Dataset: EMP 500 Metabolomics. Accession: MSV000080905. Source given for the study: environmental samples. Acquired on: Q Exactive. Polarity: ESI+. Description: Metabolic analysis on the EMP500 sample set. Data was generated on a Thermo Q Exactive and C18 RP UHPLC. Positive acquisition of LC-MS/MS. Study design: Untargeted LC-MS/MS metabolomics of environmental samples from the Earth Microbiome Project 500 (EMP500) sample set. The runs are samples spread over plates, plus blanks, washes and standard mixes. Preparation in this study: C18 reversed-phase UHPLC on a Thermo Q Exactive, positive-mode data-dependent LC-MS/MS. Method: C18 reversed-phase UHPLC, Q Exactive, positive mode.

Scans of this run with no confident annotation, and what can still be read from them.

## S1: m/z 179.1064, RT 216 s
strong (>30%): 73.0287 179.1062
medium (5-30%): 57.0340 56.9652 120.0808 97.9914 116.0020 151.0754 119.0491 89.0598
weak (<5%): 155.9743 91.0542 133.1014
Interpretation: Neutral losses: C2H4 to 151.0754. Fragments with one fitting formula: 120.0808 C8H10N+, 73.0287 C3H5O2+, 57.0340 C3H5O+. Formula candidates: C11H15O2+, score 0.49. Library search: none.

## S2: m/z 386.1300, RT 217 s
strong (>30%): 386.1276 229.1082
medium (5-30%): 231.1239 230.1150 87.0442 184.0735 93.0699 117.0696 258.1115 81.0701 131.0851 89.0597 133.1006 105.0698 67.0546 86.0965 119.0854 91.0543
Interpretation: Ion formula probably C18H20N5O3S+. Estimated probability 0.71.
Peak formulas, by exact mass: m/z 67.0546 C5H7+ | m/z 81.0701 C6H9+ | m/z 86.0965 C5H12N+ | m/z 87.0442 C4H7O2+ | m/z 91.0543 C7H7+ | m/z 93.0699 C7H9+ | m/z 105.0698 C8H9+ | m/z 117.0696 C9H9+ | m/z 119.0854 C9H11+ | m/z 131.0851 C10H11+ | m/z 133.1006 C10H13+ | m/z 184.0735 C10H8N4+• | m/z 229.1082 C12H13N4O+ (loss of C6H7NO2S) | m/z 231.1239 C12H15N4O+ (loss of C6H5NO2S) | m/z 258.1115 C15H16NO3+ (loss of C3H4N4S) | m/z 386.1276 precursor

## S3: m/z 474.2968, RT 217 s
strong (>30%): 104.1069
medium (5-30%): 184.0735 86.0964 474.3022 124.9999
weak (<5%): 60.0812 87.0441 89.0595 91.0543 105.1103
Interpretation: Ion formula probably C24H45NO6P+. Estimated probability 0.74.
Peak formulas, by exact mass: m/z 86.0964 C5H12N+ | m/z 104.1069 C5H14NO+ | m/z 124.9999 C2H6O4P+ | m/z 184.0735 C5H15NO4P+ | m/z 474.3022 precursor
